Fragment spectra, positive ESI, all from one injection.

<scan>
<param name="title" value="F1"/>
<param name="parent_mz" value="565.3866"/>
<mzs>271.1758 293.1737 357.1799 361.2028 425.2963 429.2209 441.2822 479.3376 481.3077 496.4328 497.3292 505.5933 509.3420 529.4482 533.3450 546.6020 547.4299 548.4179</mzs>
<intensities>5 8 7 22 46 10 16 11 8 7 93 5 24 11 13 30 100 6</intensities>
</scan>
Ion formula C36H53O5+; adduct and structure open. A better scan would help confirm this. Some main peaks are unassigned, so the spectrum may be mixed. Observed at 788 s.

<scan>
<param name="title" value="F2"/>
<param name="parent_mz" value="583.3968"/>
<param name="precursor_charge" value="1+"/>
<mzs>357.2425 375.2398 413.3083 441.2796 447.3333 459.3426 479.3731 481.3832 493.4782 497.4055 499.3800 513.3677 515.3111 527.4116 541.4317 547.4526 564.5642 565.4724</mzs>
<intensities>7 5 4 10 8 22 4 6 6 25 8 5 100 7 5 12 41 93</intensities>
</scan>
Ion formula C36H55O6+; adduct and structure open. A better scan would help confirm this. Some main peaks are unassigned, so the spectrum may be mixed. Observed at 788 s.

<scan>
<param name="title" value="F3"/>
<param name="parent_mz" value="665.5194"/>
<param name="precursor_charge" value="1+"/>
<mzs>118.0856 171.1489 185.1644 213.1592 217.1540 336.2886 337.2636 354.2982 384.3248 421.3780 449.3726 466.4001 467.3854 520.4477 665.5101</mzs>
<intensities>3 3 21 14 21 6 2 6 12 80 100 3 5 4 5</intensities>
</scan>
Ion formula probably C37H69N4O6+. (p = 0.63). Observed at 789 s.
Fragment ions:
185.1644: C10H21N2O+
213.1592: C11H21N2O2+
217.1540: C10H21N2O3+
336.2886: C21H38NO2+
354.2982: C21H40NO3+
384.3248: C26H42NO+
421.3780: C26H49N2O2+
449.3726: C27H49N2O3+

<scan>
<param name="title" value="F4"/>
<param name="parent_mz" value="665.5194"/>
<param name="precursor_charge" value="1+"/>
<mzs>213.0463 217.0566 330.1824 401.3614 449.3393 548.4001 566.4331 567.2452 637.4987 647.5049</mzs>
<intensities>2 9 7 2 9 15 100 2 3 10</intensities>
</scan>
Formula candidates: C35H74N2O7P+ (62% of fragment height). The first would be C35H73N2O7P as [M+H]+. Under C35H74N2O7P+: fragment formulas: 566.4331 C33H61NO4P+, 449.3393 C24H50O5P+, 330.1824 C16H29NO4P+. Observed at 790 s.

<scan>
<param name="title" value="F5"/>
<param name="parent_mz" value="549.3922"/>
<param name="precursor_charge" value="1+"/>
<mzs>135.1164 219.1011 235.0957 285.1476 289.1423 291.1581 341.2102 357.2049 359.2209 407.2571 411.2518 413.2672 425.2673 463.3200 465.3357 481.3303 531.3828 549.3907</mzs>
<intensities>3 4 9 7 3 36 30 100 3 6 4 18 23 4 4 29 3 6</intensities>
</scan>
Ion formula probably C36H53O4+. Class: Prenol lipids. (p = 0.79). Observed at 791 s.
Fragment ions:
235.0957: C13H15O4+
285.1476: C18H21O3+
291.1581: C17H23O4+
341.2102: C22H29O3+
357.2049: C22H29O4+ loss of C14H24
407.2571: C27H35O3+ loss of C9H18O
411.2518: C26H35O4+ loss of C10H18
413.2672: C26H37O4+ loss of C10H16
425.2673: C27H37O4+ loss of C9H16
463.3200: C31H43O3+ loss of C5H10O
465.3357: C31H45O3+ loss of C5H8O
481.3303: C31H45O4+ loss of C5H8
549.3907: C36H53O4+ (precursor)

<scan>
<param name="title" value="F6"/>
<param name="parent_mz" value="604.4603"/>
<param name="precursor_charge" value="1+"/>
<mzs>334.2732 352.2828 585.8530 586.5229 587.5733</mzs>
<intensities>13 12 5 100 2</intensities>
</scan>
Ion formula C33H66NO6S+; adduct and structure open. A better scan would help confirm this. Some main peaks are unassigned, so the spectrum may be mixed. Observed at 792 s.

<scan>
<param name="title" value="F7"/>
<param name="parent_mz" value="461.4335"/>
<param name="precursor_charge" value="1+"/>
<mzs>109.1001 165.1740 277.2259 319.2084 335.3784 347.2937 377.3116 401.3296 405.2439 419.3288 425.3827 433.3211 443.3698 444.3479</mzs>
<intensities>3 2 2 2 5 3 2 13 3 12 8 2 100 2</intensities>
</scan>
Ion formula probably C31H57O2+. A better scan would help confirm this. Some main peaks are unassigned, so the spectrum may be mixed. Observed at 797 s.

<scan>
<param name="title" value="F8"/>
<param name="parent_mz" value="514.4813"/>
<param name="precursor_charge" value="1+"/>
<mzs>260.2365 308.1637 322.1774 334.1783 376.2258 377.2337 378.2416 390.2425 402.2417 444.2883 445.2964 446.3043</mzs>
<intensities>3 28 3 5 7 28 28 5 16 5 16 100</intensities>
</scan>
Ion formula probably C31H64NO4+. A better scan would help confirm this. Some main peaks are unassigned, so the spectrum may be mixed. Observed at 797 s.

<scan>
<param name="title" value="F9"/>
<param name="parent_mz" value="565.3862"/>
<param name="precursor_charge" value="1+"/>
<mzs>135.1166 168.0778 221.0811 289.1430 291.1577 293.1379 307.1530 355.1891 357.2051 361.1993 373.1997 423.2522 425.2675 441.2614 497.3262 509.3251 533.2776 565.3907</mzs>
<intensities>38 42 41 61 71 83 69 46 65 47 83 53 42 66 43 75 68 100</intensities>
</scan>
Losses from the precursor: C4H8 to 509.3251, C5H8 to 497.3262. Formula candidates: C36H53O5+ (91% of fragment height). Under C36H53O5+: fragments: 509.3251 C32H45O5+, 497.3262 C31H45O5+, 441.2614 C27H37O5+, 425.2675 C27H37O4+, 423.2522 C27H35O4+, 373.1997 C22H29O5+, 361.1993 C21H29O5+, 357.2051 C22H29O4+, 355.1891 C22H27O4+, 307.1530 C17H23O5+, 293.1379 C16H21O5+, 291.1577 C17H23O4+, 289.1430 C17H21O4+, 221.0811 C12H13O4+, 135.1166 C10H15+. Observed at 798 s.

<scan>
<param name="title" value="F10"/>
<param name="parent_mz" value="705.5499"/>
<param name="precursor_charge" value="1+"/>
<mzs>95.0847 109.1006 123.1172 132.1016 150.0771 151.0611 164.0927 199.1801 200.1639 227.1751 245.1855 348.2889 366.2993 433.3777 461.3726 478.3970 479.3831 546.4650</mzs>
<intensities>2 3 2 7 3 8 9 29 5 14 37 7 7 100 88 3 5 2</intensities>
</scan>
By mass alone: 132.1016 C6H14NO2+. Formula candidates: C40H73N4O6+ (89% of fragment height). Observed at 799 s.

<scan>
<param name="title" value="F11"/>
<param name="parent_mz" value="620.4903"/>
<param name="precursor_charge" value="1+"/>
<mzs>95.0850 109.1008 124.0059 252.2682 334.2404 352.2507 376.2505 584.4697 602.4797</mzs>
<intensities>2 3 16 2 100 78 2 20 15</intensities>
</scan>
[M+H]+ of C34H69NO6S; a weak lead is Sulfobacin A, CC(C)CCCCCCCCCCCC(O)CC(=O)NC(CS(=O)(=O)O)C(O)CCCCCCCCCCCC(C)C or something close to it. Class: Fatty Acyls. (p = 0.53). Observed at 800 s.
Chance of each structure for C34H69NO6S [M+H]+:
Sulfobacin A, CC(C)CCCCCCCCCCCC(O)CC(=O)NC(CS(=O)(=O)O)C(O)CCCCCCCCCCCC(C)C, p=0.53
CCCCCCCCCCCCCCCC(O)C(=O)NC(CS(=O)(=O)O)C(O)CCCCCCCCCCCCCC, p=0.09
not listed, p=0.38
Fragment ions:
124.0059: C2H6NO3S+
334.2404: C17H36NO3S+
352.2507: C17H38NO4S+
584.4697: C34H66NO4S+ loss of 2 H2O
602.4797: C34H68NO5S+ loss of H2O

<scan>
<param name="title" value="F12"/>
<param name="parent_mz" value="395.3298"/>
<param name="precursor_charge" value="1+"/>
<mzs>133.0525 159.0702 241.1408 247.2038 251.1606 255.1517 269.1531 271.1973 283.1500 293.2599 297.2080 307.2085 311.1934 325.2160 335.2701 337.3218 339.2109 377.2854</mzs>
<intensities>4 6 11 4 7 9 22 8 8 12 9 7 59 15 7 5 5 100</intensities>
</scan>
Ion formula C28H43O+; adduct and structure open. A better scan would help confirm this. Some main peaks are unassigned, so the spectrum may be mixed. Observed at 800 s.

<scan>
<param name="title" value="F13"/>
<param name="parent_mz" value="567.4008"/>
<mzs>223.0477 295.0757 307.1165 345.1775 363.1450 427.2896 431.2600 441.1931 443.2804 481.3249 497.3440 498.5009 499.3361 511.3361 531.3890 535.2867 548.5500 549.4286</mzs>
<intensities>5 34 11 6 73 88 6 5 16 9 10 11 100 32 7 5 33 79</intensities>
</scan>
Ion formula C36H55O5+; adduct and structure open. A better scan would help confirm this. Some main peaks are unassigned, so the spectrum may be mixed. Observed at 801 s.

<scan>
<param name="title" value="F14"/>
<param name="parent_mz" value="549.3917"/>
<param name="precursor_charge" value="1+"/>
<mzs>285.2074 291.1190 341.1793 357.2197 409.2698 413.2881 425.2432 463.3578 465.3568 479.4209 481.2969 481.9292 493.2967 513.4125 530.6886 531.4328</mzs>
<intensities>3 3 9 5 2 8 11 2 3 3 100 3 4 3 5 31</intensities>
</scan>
Ion formula probably C36H53O4+. A better scan would help confirm this. Some main peaks are unassigned, so the spectrum may be mixed. Observed at 802 s.

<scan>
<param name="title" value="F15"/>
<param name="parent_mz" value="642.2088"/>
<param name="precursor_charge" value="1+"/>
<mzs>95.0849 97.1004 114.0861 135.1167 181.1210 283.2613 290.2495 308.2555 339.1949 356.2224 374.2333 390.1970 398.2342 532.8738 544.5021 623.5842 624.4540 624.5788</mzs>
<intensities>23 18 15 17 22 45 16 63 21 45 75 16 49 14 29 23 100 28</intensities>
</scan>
Reads as siloxane background ion. A better scan would help confirm this. (p = 0.93). Observed at 802 s.

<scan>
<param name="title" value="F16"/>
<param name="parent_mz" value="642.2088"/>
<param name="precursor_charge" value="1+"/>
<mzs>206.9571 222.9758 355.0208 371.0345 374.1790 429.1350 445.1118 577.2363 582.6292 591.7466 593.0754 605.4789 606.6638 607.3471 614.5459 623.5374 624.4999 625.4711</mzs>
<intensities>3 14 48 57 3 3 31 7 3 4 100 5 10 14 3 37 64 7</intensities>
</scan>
Reads as siloxane background ion. A better scan would help confirm this. (p = 0.93). Observed at 802 s.

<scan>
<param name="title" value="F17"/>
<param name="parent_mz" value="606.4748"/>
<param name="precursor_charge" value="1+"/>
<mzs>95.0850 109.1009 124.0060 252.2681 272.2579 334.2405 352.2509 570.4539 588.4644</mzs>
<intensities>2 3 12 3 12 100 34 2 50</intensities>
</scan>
Ion C33H68NO6S+, likely [M+H]+ of C33H67NO6S; structure open. Class: Fatty Acyls. (p = 0.84). Observed at 804 s.
Chance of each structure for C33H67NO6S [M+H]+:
CC(C)CCCCCCCCCCCC(O)C(=O)NC(CS(=O)(=O)O)C(O)CCCCCCCCCCCC(C)C (in silico), p=0.07
CCCCCCCCCCCCCCC(O)C(=O)NC(CS(=O)(=O)O)C(O)CCCCCCCCCCCCCC, p=0.04
not listed, p=0.89
Fragment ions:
124.0060: C2H6NO3S+
272.2579: C16H34NO2+
334.2405: C17H36NO3S+
352.2509: C17H38NO4S+
588.4644: C33H66NO5S+ loss of H2O

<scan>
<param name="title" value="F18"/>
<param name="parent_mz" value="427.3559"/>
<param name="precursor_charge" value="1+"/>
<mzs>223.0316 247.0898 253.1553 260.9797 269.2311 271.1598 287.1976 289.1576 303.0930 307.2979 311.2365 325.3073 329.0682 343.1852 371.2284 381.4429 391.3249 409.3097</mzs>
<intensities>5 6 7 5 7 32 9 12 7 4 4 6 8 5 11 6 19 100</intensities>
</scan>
Ion formula C29H47O2+; adduct and structure open. A better scan would help confirm this. Some main peaks are unassigned, so the spectrum may be mixed. Observed at 805 s.

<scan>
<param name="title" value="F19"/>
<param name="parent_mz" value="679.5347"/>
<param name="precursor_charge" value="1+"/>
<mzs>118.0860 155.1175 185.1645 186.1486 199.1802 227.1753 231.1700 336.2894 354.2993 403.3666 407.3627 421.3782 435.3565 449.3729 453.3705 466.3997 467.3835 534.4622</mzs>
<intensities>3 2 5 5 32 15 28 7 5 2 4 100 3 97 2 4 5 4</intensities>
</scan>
Formula candidates: C36H76N2O7P+ (96% of fragment height). The first would be C36H75N2O7P as [M+H]+. Under C36H76N2O7P+: peaks explained: 534.4622 C30H65NO4P+, 467.3835 C25H56O5P+, 449.3729 C25H54O4P+, 421.3782 C24H54O3P+, 354.2993 C21H40NO3+, 336.2894 C21H38NO2+, 231.1700 C11H23N2O3+, 227.1753 C12H23N2O2+, 199.1802 C11H23N2O+, 186.1486 C10H20NO2+, 185.1645 C10H21N2O+. Observed at 805 s.

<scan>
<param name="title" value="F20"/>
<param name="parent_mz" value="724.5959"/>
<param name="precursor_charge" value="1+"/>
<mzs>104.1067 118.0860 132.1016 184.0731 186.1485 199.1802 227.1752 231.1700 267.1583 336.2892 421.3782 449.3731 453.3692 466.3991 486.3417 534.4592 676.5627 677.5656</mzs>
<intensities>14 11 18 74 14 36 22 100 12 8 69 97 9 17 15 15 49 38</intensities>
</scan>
By mass alone: 132.1016 C6H14NO2+, 118.0860 C5H12NO2+, 104.1067 C5H14NO+. Observed at 806 s.

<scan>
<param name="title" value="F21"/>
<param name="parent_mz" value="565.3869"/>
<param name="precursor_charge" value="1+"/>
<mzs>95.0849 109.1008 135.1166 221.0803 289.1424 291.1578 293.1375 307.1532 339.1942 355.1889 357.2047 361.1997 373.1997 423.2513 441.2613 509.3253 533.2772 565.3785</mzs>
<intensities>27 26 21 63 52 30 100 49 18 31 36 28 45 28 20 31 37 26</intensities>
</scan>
Ion C36H53O5+, likely [M+H]+ of C36H52O5; structure open. Class: Prenol lipids. (p = 0.76). Observed at 808 s.
Chance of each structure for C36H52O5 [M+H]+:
CCC(C)C(=O)C12C(=O)C3=C(OC(C)(C)C4OC34)C(CC=C(C)C)(CC(CC=C(C)C)C1(C)CCC=C(C)C)C2=O (in silico), p=0.10
CCC(C)C(=O)C12C(=O)C3(CC=C(C)CCC=C(C)C)CC(C(C4OC4(C)C)C(CC=C(C)C)(C3=O)C1=O)C2(C)C, p=0.04
not listed, p=0.86
Fragment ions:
95.0849: C7H11+
109.1008: C8H13+
135.1166: C10H15+
221.0803: C12H13O4+
289.1424: C17H21O4+
291.1578: C17H23O4+
293.1375: C16H21O5+
307.1532: C17H23O5+
339.1942: C22H27O3+
355.1889: C22H27O4+
357.2047: C22H29O4+
361.1997: C21H29O5+
373.1997: C22H29O5+ loss of C14H24
423.2513: C27H35O4+ loss of C9H18O
441.2613: C27H37O5+ loss of C9H16
509.3253: C32H45O5+ loss of C4H8

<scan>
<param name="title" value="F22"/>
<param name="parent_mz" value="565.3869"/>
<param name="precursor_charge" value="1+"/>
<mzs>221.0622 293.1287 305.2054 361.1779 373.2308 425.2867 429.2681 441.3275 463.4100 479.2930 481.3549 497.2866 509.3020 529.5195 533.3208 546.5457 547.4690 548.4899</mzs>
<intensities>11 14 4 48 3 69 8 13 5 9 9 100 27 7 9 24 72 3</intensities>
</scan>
Ion formula probably C36H53O5+. A better scan would help confirm this. Some main peaks are unassigned, so the spectrum may be mixed. Observed at 808 s.

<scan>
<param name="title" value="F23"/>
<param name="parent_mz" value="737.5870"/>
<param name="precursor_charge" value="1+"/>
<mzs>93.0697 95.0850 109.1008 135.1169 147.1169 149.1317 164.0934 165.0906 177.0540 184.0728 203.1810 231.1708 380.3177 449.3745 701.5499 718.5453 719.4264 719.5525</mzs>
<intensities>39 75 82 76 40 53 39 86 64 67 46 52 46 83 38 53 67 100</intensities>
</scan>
By mass alone: 149.1317 C11H17+, 147.1169 C11H15+, 135.1169 C10H15+, 109.1008 C8H13+, 95.0850 C7H11+, 93.0697 C7H9+. Observed at 810 s.

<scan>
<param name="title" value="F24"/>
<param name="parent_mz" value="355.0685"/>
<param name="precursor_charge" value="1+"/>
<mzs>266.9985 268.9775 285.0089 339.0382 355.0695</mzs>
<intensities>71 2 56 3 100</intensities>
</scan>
Reads as siloxane background ion. (p = 0.95). Observed at 810 s.

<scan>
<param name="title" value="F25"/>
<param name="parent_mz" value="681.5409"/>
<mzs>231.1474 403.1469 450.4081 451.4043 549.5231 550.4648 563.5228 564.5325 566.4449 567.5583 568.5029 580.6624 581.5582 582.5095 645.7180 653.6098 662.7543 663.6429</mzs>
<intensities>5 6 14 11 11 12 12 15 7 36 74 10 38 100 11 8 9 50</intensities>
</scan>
Reads as inorganic or metal-containing ion. (p = 0.65). Observed at 812 s.

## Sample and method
Source given for the study: soil microbial community
Acquired on: LTQ Orbitrap Velos Pro
Preparation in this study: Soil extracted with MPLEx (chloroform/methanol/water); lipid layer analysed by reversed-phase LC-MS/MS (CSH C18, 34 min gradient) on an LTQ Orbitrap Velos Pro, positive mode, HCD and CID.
Method: LC-MS/MS positive mode, reversed-phase lipidomics
Time: 10 min after wet-up
Material: arid grassland soil
Treatment: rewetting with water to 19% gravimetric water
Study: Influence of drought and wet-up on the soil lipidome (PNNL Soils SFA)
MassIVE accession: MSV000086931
